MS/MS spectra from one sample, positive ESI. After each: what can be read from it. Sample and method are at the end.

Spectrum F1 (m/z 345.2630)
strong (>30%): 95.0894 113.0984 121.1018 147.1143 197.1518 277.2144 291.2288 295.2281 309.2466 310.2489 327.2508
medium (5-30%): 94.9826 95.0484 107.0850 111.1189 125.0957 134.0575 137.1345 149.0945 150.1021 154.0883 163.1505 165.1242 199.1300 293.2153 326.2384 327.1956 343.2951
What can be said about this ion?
Ion formula C19H37O5+; adduct and structure open. It comes off at 5.8 min.

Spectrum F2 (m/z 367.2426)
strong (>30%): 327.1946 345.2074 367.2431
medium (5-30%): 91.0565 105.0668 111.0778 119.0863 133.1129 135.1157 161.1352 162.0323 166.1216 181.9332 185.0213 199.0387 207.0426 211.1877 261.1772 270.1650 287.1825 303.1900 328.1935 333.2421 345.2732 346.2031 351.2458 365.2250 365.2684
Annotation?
Best ion formula, uncertain: C19H36NaO5+. Another ion of the same compound would help confirm this. Some main peaks are unassigned, so the spectrum may be mixed. It comes off at 5.8 min.

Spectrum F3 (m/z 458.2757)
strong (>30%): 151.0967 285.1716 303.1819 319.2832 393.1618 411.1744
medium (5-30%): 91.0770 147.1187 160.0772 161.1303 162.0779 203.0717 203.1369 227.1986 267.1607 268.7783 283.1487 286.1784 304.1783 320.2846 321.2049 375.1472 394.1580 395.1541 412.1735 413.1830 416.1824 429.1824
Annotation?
Best ion formula, uncertain: C20H44NO8S+. A better scan would help confirm this. It comes off at 6.0 min.

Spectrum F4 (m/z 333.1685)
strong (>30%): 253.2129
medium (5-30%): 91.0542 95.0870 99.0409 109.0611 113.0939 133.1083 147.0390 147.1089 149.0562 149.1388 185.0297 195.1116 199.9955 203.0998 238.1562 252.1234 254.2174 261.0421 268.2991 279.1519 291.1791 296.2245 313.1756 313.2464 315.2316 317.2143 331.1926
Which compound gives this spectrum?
Neutral losses: SO3 to 253.2129. Fragments with one fitting formula: 149.1388 C5H17N4O+, 91.0542 C7H7+. It comes off at 5.8 min.

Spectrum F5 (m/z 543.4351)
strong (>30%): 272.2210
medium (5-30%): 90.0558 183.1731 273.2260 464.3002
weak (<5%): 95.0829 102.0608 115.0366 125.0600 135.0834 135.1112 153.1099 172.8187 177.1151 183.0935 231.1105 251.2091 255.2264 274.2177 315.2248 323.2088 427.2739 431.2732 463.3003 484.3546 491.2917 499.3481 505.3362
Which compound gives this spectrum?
Best ion formula, uncertain: C30H59N2O6+. Estimated probability 0.67. It comes off at 5.9 min.
Fragment ions: 315.2248: C16H31N2O4+; 272.2210: C15H30NO3+; 183.1731: C12H23O+; 90.0558: C3H8NO2+

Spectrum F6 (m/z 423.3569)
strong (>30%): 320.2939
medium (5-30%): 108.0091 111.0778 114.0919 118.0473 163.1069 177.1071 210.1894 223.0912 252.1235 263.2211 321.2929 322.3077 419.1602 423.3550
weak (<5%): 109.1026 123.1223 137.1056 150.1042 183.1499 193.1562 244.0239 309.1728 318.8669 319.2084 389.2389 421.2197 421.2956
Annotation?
Best ion formula, uncertain: C25H47N2O3+. Class: Carboxylic acids and derivatives. Estimated probability 0.74. It comes off at 5.8 min.
Fragment ions: 423.3550: C25H47N2O3+ (precursor); 322.3077: C21H40NO+; 320.2939: C21H38NO+; 183.1499: C10H19N2O+; 163.1069: C6H15N2O3+; 114.0919: C6H12NO+
Chance of each structure: CCCCCCC(O)CC=CCCCCCCCC(=O)NCCC[N+](C)(C)CC(=O)[O-] as [M+H-H2O]+: 0.30; CCCCCC=CCC=CCCCCCCCC(=O)NCCC[N+](C)(C)CC(=O)[O-] as [M+H]+: 0.27; other: 0.43

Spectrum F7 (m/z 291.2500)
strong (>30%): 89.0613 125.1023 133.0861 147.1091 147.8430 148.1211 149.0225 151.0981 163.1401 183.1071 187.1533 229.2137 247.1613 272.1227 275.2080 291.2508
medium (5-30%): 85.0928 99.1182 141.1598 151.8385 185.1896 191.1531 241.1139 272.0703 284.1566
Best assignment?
Best ion formula, uncertain: C16H35O4+. A better scan would help confirm this. Some main peaks are unassigned, so the spectrum may be mixed. It comes off at 6.1 min.

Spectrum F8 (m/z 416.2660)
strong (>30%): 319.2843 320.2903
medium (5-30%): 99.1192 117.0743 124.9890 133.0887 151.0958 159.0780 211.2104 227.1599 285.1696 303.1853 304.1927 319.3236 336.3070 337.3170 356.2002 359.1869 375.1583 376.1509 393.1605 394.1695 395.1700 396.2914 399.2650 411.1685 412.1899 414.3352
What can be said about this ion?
Ion formula C18H42NO7S+; adduct and structure open. A better scan would help confirm this. Estimated probability 0.91. It comes off at 6.0 min.
Fragment ions: 319.2843: C18H39O4+ (loss of H3NO3S); 304.1927: C15H30NO3S+; 151.0958: C6H15O4+; 124.9890: C2H5O4S+

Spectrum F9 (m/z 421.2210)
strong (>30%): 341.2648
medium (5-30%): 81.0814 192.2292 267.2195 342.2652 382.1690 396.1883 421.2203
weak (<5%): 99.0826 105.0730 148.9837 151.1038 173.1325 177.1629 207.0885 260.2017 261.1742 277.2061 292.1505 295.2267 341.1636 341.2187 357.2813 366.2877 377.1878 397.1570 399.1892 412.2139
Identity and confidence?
Likely formula C18H38O7S ([M+Na]+, ion C18H38NaO7S+). Class: Organic sulfuric acids and derivatives. A better scan would help confirm this. Estimated probability 0.90. It comes off at 6.0 min.
Fragment ions: 421.2203: C18H38NaO7S+ (precursor); 341.2648: C18H38NaO4+ (loss of SO3); 341.1636: C14H29O7S+ (loss of C4H9Na); 177.1629: C13H21+; 173.1325: C13H17+; 105.0730: C5H13S+
Chance of each structure for C18H38O7S [M+Na]+: 2-[2-(2-dodecoxyethoxy)ethoxy]ethyl hydrogen sulfate, CCCCCCCCCCCCOCCOCCOCCOS(=O)(=O)O: 0.50; other: 0.50

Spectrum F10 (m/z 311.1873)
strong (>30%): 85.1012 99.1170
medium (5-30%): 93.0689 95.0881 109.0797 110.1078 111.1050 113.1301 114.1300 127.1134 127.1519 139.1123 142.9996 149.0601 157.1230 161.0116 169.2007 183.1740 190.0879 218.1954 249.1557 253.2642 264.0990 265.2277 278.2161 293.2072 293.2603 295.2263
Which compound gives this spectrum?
Fragments with one fitting formula: 139.1123 C9H15O+, 99.1170 C7H15+, 85.1012 C6H13+. Tentative formulas, best first: C16H28N2O2P+ (score 0.12, explains 42%). It comes off at 5.8 min.

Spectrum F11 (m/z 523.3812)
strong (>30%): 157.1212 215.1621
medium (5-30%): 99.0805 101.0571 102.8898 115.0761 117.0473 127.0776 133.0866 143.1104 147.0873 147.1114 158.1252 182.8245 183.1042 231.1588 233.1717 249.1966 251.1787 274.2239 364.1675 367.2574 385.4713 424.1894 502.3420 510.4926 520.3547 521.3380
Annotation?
Best ion formula, uncertain: C27H55O9+. Some main peaks are unassigned, so the spectrum may be mixed. It comes off at 5.9 min.

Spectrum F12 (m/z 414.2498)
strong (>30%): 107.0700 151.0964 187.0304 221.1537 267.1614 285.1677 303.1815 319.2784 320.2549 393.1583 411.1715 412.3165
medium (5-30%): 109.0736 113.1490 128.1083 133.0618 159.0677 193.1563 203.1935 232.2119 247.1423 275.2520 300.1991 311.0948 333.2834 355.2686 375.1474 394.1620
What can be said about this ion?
Best ion formula, uncertain: C18H40NO7S+. A better scan would help confirm this. It comes off at 5.9 min.

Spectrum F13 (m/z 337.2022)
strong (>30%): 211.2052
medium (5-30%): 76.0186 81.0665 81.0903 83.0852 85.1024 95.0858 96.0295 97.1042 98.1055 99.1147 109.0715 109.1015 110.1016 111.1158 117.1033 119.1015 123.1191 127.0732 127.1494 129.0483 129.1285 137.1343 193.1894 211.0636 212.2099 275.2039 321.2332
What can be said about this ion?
Best ion formula, uncertain: C16H33O5S+. Estimated probability 0.54. It comes off at 5.9 min.
Fragment ions: 275.2039: C15H31O2S+ (loss of CH2O3); 211.2052: C14H27O+; 211.0636: C7H15O5S+; 111.1158: C8H15+; 109.1015: C8H13+; 95.0858: C7H11+; 83.0852: C6H11+

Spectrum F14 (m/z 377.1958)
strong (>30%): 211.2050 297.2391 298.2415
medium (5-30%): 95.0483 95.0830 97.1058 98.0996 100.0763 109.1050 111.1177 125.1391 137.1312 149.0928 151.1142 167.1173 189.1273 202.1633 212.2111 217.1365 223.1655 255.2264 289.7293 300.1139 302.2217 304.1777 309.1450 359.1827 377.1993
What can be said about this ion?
Best ion formula, uncertain: C16H34NaO6S+. A better scan would help confirm this. It comes off at 5.9 min.

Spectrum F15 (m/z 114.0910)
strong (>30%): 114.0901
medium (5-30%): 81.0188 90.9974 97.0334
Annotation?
Ion formula C6H12NO+; adduct and structure open. It comes off at 6.0 min.

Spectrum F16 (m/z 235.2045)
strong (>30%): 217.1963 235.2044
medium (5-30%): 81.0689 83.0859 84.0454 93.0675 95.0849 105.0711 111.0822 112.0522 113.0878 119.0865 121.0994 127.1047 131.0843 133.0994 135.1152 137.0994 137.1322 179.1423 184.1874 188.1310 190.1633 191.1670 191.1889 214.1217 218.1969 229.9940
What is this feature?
Ion formula C16H27O+; adduct and structure open. A better scan would help confirm this. It comes off at 6.0 min.

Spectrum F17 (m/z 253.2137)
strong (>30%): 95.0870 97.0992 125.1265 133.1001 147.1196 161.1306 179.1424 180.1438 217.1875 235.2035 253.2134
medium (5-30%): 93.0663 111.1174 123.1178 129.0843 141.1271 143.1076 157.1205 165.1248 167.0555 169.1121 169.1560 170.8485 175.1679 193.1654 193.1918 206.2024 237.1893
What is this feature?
Best ion formula, uncertain: C16H29O2+. A better scan would help confirm this. Some main peaks are unassigned, so the spectrum may be mixed. It comes off at 5.8 min.

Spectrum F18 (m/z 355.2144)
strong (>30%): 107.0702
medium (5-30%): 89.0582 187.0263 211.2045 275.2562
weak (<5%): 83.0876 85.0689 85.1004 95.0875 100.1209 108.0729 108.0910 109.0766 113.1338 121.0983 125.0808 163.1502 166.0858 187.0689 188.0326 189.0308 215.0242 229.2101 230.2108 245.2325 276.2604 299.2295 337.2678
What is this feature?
Neutral losses: SO3 to 275.2562. Fragments with one fitting formula: 107.0702 C4H11O3+. It comes off at 5.9 min.

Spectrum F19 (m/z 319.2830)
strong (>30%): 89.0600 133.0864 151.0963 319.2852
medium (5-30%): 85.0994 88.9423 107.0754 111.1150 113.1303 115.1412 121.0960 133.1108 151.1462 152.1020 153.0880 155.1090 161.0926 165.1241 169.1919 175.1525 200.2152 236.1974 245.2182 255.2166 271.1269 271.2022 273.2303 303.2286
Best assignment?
Tentatively Triethylene Glycol Monododecyl Ether, CCCCCCCCCCCCOCCOCCOCCO or a related isomer (C18H38O4, [M+H]+). Some main peaks are unassigned, so the spectrum may be mixed. It comes off at 5.9 min.

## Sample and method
Source: Homo sapiens
Mass spectrometer: maXis
Method: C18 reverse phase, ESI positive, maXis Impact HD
Material: skin swab, palm
Clinical group: healthy
Extract: ethanol-water (1:1)
Study: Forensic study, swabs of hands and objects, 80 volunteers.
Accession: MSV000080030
